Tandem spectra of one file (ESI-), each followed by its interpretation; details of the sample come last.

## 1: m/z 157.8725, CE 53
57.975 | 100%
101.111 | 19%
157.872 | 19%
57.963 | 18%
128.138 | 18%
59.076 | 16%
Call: Reads as inorganic or metal-containing ion. This scan alone may not settle the call. Retention time: 19.1 min.

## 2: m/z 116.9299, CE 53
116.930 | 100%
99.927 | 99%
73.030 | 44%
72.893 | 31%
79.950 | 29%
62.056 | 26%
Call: Reads as inorganic or metal-containing ion. The spectrum may be mixed. Retention time: 17.9 min.

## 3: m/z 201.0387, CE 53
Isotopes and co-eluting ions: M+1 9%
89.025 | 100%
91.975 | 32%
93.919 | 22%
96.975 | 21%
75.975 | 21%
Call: Reads as inorganic or metal-containing ion. Retention time: 19.5 min.

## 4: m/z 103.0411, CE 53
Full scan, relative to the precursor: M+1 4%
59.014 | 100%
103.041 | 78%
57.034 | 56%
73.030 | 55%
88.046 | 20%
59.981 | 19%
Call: No annotation. Retention time: 19.6 min.

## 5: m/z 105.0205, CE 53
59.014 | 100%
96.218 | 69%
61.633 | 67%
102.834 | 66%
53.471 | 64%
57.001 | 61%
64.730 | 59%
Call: Ion formula probably C3H5O4-. Much of the strong signal is not assigned to this ion. Retention time: 22.1 min.

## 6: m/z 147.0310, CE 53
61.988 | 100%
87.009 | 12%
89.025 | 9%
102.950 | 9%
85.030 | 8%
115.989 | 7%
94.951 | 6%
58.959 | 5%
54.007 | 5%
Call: Unknown. The spectrum may be mixed. Retention time: 17.3 min.

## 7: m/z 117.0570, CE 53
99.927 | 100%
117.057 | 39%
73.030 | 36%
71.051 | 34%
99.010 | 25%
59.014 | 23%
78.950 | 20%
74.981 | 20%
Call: Not annotated. The spectrum may be mixed. Retention time: 18.8 min.

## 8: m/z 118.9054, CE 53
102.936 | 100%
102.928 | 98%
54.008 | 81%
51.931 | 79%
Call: Reads as inorganic or metal-containing ion. Retention time: 17.8 min.

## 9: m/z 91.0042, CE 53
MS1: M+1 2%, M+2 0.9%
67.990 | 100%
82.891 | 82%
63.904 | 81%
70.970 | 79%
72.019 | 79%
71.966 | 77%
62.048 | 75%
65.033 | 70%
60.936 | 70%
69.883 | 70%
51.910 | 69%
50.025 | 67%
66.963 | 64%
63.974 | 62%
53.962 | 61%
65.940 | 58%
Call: Reads as inorganic or metal-containing ion. Retention time: 18.6 min.

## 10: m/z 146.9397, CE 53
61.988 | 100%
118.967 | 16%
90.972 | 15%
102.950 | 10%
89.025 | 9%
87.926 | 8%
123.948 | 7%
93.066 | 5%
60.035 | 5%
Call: Unknown. The spectrum may be mixed. Retention time: 20.5 min.

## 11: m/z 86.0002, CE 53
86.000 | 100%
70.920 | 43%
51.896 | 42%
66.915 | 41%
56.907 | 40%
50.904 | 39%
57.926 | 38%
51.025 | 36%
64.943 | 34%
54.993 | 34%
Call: Reads as inorganic or metal-containing ion. Retention time: 20.5 min.

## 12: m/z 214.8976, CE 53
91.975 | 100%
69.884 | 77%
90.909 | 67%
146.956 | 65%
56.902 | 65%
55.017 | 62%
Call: Reads as inorganic or metal-containing ion. Retention time: 21.1 min.

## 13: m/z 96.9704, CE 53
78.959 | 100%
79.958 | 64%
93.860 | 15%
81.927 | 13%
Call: Reads as inorganic or metal-containing ion. The spectrum may be mixed. Retention time: 17.8 min.

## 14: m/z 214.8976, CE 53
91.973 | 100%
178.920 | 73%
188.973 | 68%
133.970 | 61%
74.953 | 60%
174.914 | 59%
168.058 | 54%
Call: Reads as inorganic or metal-containing ion. Retention time: 20.5 min.

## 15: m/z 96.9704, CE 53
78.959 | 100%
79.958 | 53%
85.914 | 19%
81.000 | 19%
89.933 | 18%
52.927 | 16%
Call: Reads as inorganic or metal-containing ion. The spectrum may be mixed. Retention time: 18.3 min.

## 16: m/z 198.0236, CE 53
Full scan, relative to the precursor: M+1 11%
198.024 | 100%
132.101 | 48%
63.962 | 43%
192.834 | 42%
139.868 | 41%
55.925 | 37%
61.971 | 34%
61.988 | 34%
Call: Reads as inorganic or metal-containing ion. Retention time: 19.7 min.

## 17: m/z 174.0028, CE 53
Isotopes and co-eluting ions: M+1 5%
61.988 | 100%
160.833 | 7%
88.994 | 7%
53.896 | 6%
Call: Reads as inorganic or metal-containing ion. Retention time: 21.4 min.

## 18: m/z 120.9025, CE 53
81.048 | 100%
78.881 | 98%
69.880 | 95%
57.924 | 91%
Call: Reads as inorganic or metal-containing ion. The spectrum may be mixed. Retention time: 18.4 min.

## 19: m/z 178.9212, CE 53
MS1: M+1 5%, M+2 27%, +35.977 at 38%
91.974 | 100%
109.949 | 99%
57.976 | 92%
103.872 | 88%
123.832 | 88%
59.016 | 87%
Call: Reads as inorganic or metal-containing ion. Retention time: 21.5 min.

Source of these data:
Source: Rattus norvegicus
Acquired on: Thermo Q Exactive Orbitrap
Treatment: fluoxetine
Dose: 15 mg/kg/day
Material: serum
Time: 3 weeks treatment
Health: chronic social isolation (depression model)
Run details: group: Chronic social isolation
Study: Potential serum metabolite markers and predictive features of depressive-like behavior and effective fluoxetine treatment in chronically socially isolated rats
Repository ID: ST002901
